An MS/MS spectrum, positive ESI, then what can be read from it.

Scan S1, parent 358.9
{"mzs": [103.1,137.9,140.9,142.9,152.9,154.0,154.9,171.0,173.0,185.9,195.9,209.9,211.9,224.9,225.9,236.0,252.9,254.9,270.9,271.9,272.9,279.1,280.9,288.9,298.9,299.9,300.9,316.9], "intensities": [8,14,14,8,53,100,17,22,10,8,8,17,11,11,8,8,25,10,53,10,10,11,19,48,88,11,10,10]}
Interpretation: Reads as inorganic or metal-containing ion. A better scan would help confirm this. Confidence 0.75. RT = 6.9 min

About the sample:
Acquired on: Maxis II HD Bruker q-TOF
Study design: A library of pure natural product standards isolated from various species was analyzed by untargeted LC-MS/MS in positive ion mode to build spectral libraries. of 96-well plates were pooled by column, and blank runs are included.
Preparation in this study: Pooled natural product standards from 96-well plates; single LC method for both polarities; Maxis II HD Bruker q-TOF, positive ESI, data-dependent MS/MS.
Run type: standard
Study: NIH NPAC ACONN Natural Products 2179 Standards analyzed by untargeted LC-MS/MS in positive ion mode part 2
